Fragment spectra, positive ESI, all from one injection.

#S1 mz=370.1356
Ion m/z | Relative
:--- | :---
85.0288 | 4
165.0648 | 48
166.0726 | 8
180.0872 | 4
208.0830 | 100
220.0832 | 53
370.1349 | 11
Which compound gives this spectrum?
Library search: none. Tentative formulas, best first: C14H28NO6S2+ (87% of fragment height); C14H20N5O7+ (82% of fragment height). If right, neutral C14H27NO6S2, [M+H]+. If C14H28NO6S2+: fragments: 220.0832 C9H18NOS2+, 208.0830 C8H18NOS2+, 166.0726 C6H16NS2+, 85.0288 C4H5O2+. Neutral losses: C6H10O5 to 208.0830. Eluted at 1.4 min.

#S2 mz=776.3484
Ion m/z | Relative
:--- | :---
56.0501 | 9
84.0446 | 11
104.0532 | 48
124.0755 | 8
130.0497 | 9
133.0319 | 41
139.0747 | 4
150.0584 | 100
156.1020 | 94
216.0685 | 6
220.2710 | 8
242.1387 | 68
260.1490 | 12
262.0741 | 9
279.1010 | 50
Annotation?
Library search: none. Formula: undetermined. Small ions: 156.1020 C8H14NO2+, 130.0497 C5H8NO3+, 124.0755 C7H10NO+, 84.0446 C4H6NO+. Eluted at 1.4 min.

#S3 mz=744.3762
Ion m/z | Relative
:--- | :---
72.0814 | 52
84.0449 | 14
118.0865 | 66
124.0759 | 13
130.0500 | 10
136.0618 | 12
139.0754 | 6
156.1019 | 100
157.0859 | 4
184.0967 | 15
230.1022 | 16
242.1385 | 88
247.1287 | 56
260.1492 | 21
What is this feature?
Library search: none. Tentative formulas, best first: C31H58N3O17+ (94% of fragment height). Small ions: 156.1019 C8H14NO2+, 136.0618 C5H6N5+, 130.0500 C5H8NO3+, 124.0759 C7H10NO+, 118.0865 C5H12NO2+, 84.0449 C4H6NO+, 72.0814 C4H10N+. Eluted at 1.3 min.

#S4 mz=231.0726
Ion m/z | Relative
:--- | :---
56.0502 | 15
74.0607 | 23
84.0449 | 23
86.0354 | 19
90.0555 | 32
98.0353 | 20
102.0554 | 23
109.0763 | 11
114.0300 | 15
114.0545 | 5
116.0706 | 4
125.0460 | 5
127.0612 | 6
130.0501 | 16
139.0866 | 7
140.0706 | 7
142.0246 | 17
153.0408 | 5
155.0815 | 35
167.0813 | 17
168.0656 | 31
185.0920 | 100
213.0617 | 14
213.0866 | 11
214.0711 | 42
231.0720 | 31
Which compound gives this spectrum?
Likely formula C7H10N4O5 ([M+H]+, ion C7H11N4O5+). Eluted at 1.2 min.

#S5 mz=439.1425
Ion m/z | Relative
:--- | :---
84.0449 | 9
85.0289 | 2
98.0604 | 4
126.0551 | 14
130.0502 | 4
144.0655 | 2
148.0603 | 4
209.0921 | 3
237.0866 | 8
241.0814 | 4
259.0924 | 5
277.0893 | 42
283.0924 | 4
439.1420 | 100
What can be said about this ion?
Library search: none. Formula: undetermined. Neutral losses: C6H10O5 to 277.0893. Small ions: 130.0502 C5H8NO3+, 126.0551 C6H8NO2+, 98.0604 C5H8NO+, 85.0289 C4H5O2+, 84.0449 C4H6NO+. Eluted at 1.0 min.

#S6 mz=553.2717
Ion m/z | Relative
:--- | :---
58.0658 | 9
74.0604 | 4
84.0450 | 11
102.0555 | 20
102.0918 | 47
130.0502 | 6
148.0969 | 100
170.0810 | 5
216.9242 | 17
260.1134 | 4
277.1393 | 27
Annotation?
Likely formula C11H20N2O6 ([2M+H]+, ion C22H41N4O12+). Class: Carboxylic acids and derivatives. Another ion of the same compound would help confirm this. Eluted at 1.3 min.
Peak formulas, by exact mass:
- 58.0658 = C3H8N+
- 74.0604 = C3H8NO+
- 84.0450 = C4H6NO+
- 102.0555 = C4H8NO2+
- 102.0918 = C5H12NO+
- 130.0502 = C5H8NO3+
- 148.0969 = C6H14NO3+
- 170.0810 = C8H12NO3+
- 260.1134 = C11H18NO6+
- 277.1393 = C11H21N2O6+

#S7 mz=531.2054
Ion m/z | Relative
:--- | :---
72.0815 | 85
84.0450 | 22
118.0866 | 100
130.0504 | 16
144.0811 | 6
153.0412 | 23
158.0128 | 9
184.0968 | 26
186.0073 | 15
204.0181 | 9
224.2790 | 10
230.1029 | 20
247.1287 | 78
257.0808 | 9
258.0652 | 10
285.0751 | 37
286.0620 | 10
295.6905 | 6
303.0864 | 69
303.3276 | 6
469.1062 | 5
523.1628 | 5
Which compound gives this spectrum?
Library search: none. Formula: undetermined. Small ions: 144.0811 C10H10N+, 130.0504 C5H8NO3+, 118.0866 C5H12NO2+, 84.0450 C4H6NO+. Eluted at 1.3 min.

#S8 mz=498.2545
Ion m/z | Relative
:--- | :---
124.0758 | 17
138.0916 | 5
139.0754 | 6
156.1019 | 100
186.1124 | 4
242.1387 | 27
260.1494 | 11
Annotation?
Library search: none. Tentative formulas, best first: C21H40NO12+ (97% of fragment height). If C21H40NO12+: peaks explained: 260.1494 C12H22NO5+, 242.1387 C12H20NO4+, 186.1124 C9H16NO3+, 156.1019 C8H14NO2+, 139.0754 C8H11O2+. Eluted at 1.3 min.

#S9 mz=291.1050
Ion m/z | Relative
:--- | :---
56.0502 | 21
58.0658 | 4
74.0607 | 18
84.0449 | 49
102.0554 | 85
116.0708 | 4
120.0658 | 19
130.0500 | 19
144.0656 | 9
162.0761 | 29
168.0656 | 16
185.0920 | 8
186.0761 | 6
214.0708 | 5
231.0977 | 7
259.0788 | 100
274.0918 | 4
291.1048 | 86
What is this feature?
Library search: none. Formula: undetermined. Neutral losses: CH4O to 259.0788. Small ions: 168.0656 C8H10NO3+, 144.0656 C6H10NO3+, 130.0500 C5H8NO3+, 120.0658 C4H10NO3+, 102.0554 C4H8NO2+, 84.0449 C4H6NO+, 74.0607 C3H8NO+. Eluted at 1.2 min.

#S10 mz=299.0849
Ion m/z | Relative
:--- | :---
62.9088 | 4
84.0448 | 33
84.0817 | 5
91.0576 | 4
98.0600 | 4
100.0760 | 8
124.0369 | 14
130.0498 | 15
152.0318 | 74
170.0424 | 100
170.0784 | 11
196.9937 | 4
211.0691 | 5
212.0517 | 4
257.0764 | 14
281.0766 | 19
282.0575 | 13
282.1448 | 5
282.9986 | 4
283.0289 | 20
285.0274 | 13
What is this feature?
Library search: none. Tentative formulas, best first: C10H16N2NaO7+ (52% of fragment height). If right, neutral C10H16N2O7, [M+Na]+. If C10H16N2NaO7+: peaks explained: 257.0764 C10H13N2O6+, 211.0691 C7H12N2NaO4+, 170.0784 C6H13NNaO3+, 170.0424 C5H9NNaO4+, 152.0318 C5H7NNaO3+, 130.0498 C5H8NO3+, 124.0369 C4H7NNaO2+, 100.0760 C5H10NO+, 98.0600 C5H8NO+, 84.0817 C5H10N+, 84.0448 C4H6NO+. Neutral losses: C5H7NO3 to 170.0424. Eluted at 1.1 min.

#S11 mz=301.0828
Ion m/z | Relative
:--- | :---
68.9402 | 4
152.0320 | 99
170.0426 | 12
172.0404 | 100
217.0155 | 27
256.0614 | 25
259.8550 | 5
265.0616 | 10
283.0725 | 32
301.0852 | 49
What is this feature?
[M+Na]+ of C10H18N2O5S; best candidate, uncertain: gamma-Glutamylmethionine, CSCCC(NC(=O)CCC(N)C(=O)O)C(=O)O. Class: Carboxylic acids and derivatives. Eluted at 1.4 min.
Peak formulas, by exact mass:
- 152.0320 = C5H7NNaO3+
- 170.0426 = C5H9NNaO4+
- 172.0404 = C5H11NNaO2S+
- 217.0155 = C6H10NaO5S+
- 256.0614 = C9H15NNaO4S+
- 283.0725 = C10H16N2NaO4S+
- 301.0852 = precursor
Candidates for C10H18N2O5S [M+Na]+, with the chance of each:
- gamma-Glutamylmethionine, CSCCC(NC(=O)CCC(N)C(=O)O)C(=O)O 0.62
- other 0.38

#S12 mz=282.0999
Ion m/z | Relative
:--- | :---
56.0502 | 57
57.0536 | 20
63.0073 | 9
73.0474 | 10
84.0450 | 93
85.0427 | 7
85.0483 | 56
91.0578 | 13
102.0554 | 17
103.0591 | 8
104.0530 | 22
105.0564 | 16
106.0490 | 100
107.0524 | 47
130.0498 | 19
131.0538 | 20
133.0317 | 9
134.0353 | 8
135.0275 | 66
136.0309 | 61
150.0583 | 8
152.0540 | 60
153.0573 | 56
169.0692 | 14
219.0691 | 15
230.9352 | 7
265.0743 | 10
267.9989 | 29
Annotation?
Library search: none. Formula: undetermined. Neutral losses: NH3 to 265.0743, C5H7NO3 to 153.0573. Small ions: 130.0498 C5H8NO3+, 102.0554 C4H8NO2+, 84.0450 C4H6NO+. Eluted at 1.4 min.

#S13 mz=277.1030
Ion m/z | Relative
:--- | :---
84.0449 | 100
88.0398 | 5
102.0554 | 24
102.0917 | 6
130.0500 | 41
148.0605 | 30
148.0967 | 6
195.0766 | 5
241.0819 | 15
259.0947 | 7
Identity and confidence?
[M+H]+ of C10H16N2O7; a weak lead is Glu-glu, NC(CCC(=O)O)C(=O)NC(CCC(=O)O)C(=O)O or something close to it. Class: Carboxylic acids and derivatives. Eluted at 1.1 min.
Peak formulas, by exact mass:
- 84.0449 = C4H6NO+
- 88.0398 = C3H6NO2+
- 102.0554 = C4H8NO2+
- 102.0917 = C5H12NO+
- 130.0500 = C5H8NO3+
- 148.0605 = C5H10NO4+
- 148.0967 = C6H14NO3+
- 195.0766 = C9H11N2O3+
- 241.0819 = C10H13N2O5+
Candidates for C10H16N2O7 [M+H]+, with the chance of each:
- Glu-glu, NC(CCC(=O)O)C(=O)NC(CCC(=O)O)C(=O)O 0.40
- .gamma.-Glutamyl-L-glutamic Acid, NC(CCC(=O)NC(CCC(=O)O)C(=O)O)C(=O)O 0.07
- other 0.53

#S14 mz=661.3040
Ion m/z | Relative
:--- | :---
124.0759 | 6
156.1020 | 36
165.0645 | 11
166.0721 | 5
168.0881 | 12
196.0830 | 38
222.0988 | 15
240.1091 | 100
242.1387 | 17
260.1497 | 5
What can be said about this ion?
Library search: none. Formula: undetermined. Small ions: 168.0881 C6H10N5O+, 156.1020 C8H14NO2+, 124.0759 C7H10NO+. Eluted at 1.3 min.

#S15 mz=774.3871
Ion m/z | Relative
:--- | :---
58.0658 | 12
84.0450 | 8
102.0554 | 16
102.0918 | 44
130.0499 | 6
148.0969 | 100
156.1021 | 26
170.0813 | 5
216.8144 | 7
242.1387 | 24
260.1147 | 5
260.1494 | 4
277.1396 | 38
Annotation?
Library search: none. Formula: undetermined. Small ions: 156.1021 C8H14NO2+, 148.0969 C6H14NO3+, 130.0499 C5H8NO3+, 102.0918 C5H12NO+, 102.0554 C4H8NO2+, 84.0450 C4H6NO+, 58.0658 C3H8N+. Eluted at 1.3 min.

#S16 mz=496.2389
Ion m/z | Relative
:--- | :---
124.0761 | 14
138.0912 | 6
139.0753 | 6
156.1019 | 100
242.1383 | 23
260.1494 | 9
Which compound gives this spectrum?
Ion formula probably C21H38NO12+. Class: Organooxygen compounds. Eluted at 1.5 min.
Peak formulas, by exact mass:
- 124.0761 = C7H10NO+
- 138.0912 = C8H12NO+
- 139.0753 = C8H11O2+
- 156.1019 = C8H14NO2+
- 242.1383 = C12H20NO4+
- 260.1494 = C12H22NO5+

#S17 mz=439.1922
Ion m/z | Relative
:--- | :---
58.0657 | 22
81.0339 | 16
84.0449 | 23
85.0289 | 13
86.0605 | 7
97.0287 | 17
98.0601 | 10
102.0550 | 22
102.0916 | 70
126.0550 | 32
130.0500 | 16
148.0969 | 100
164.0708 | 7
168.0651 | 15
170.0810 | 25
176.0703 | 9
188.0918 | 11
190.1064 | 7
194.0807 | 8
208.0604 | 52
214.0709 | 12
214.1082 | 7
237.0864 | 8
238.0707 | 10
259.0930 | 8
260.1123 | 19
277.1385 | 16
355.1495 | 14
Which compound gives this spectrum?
Ion formula probably C17H31N2O11+. Eluted at 1.3 min.
Peak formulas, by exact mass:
- 58.0657 = C3H8N+
- 81.0339 = C5H5O+
- 84.0449 = C4H6NO+
- 85.0289 = C4H5O2+
- 86.0605 = C4H8NO+
- 97.0287 = C5H5O2+
- 98.0601 = C5H8NO+
- 102.0550 = C4H8NO2+
- 102.0916 = C5H12NO+
- 126.0550 = C6H8NO2+
- 130.0500 = C5H8NO3+
- 148.0969 = C6H14NO3+
- 164.0708 = C9H10NO2+
- 168.0651 = C8H10NO3+
- 170.0810 = C8H12NO3+
- 176.0703 = C10H10NO2+
- 188.0918 = C8H14NO4+
- 194.0807 = C10H12NO3+
- 208.0604 = C10H10NO4+
- 214.0709 = C9H12NO5+
- 214.1082 = C10H16NO4+
- 238.0707 = C11H12NO5+
- 259.0930 = C10H15N2O6+
- 355.1495 = C16H23N2O7+
Candidates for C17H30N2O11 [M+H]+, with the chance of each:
- COC1OC(CO)C(OC2OC(CO)C(O)C(O)C2NC(C)=O)C(O)C1NC(C)=O 0.20
- COC1C(CO)OC(OC2C(CO)OC(O)C(NC(C)=O)C2O)C(NC(C)=O)C1O 0.07
- other 0.73

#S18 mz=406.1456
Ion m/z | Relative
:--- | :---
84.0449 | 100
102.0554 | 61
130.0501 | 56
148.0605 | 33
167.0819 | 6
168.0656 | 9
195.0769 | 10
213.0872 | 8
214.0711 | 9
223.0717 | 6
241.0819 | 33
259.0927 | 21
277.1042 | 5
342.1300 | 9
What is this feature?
[M+H]+ of C15H23N3O10; a weak lead is H-Glu-Glu-Glu-OH, NC(CCC(=O)O)C(=O)NC(CCC(=O)O)C(=O)NC(CCC(=O)O)C(=O)O or something close to it. Eluted at 1.2 min.
Peak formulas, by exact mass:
- 84.0449 = C4H6NO+
- 102.0554 = C4H8NO2+
- 130.0501 = C5H8NO3+
- 148.0605 = C5H10NO4+
- 167.0819 = C8H11N2O2+
- 168.0656 = C8H10NO3+
- 195.0769 = C9H11N2O3+
- 213.0872 = C9H13N2O4+
- 214.0711 = C9H12NO5+
- 223.0717 = C10H11N2O4+
- 241.0819 = C10H13N2O5+
- 259.0927 = C10H15N2O6+
- 277.1042 = C10H17N2O7+
- 342.1300 = C14H20N3O7+
Candidates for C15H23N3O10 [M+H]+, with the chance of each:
- H-Glu-Glu-Glu-OH, NC(CCC(=O)O)C(=O)NC(CCC(=O)O)C(=O)NC(CCC(=O)O)C(=O)O 0.70
- other 0.30

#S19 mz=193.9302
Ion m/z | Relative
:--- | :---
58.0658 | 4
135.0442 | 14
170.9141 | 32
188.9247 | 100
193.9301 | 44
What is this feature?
Reads as inorganic or metal-containing ion. Eluted at 1.1 min.

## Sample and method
Organism: Synechococcus elongatus PCC 7942
Instrument: Q Exactive HF
This injection: material: cell pellet; method: C18 reverse phase, positive ESI, Q Exactive HF; extract: methanol-water (4:1)
Dataset: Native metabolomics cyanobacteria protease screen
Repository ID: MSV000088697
